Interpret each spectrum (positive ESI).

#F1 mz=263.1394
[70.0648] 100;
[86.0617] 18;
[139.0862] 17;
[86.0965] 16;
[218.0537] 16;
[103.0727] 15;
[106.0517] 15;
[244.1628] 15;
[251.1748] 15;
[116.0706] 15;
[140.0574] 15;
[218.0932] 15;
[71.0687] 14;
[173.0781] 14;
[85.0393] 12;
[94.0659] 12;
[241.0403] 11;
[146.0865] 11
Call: C14H19N2O3+; most likely C14H18N2O3 as [M+H]+. No structure assigned. Likely class: Carboxylic acids and derivatives. (p = 0.80). tR 480 s.
Assigned peaks: 70.0648 C4H8N+; 85.0393 C3H5N2O+; 86.0965 C5H12N+; 94.0659 C6H8N+; 116.0706 C5H10NO2+; 139.0862 C7H11N2O+; 140.0574 C6H8N2O2+•; 218.0932 C13H14O3+•

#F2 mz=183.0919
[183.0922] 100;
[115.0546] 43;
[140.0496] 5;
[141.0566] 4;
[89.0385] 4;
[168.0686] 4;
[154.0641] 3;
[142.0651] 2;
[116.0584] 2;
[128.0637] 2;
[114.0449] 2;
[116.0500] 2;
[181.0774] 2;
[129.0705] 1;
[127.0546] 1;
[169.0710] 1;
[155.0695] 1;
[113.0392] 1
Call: [M+H]+ of C12H10N2, probably Harman, Cc1nccc2c1[nH]c1ccccc12. Likely class: Harmala alkaloids. (p = 0.81). tR 481 s.
Assigned peaks: 89.0385 C7H5+ (loss of C5H6N2); 115.0546 C9H7+ (loss of C3H4N2); 116.0500 C8H6N+ (loss of C4H5N); 140.0496 C10H6N+ (loss of C2H5N); 142.0651 C10H8N+ (loss of C2H3N); 183.0922 C12H11N2+ precursor
Possible structures for C12H10N2 [M+H]+ (probability): Harman, Cc1nccc2c1[nH]c1ccccc12, p=81%; other, p=19%

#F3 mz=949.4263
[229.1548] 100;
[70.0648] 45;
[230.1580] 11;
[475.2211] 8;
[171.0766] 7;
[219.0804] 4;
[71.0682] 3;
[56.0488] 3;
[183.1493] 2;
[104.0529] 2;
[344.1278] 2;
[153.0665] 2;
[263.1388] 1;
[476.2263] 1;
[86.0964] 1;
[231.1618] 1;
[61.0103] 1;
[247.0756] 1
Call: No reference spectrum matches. Formula: undetermined. Small ions: 171.0766 C7H11N2O3+, 70.0648 C4H8N+. tR 482 s.

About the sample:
Organism or sample type: Pseudomonas aeruginosa
MS platform: timsTOF Pro
Study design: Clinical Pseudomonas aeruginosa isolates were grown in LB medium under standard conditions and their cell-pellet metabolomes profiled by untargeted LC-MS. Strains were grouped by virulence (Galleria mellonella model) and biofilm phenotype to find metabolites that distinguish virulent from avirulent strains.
Sample: method: reversed-phase C18 LC-MS, ESI positive, timsTOF Pro; extract: methanol; medium: LB medium; time: grown to OD600 about 2; strain: isolate CH4528; material: bacterial cell pellet
Study: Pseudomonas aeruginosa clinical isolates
Tags: Pseudomonas aeruginosa
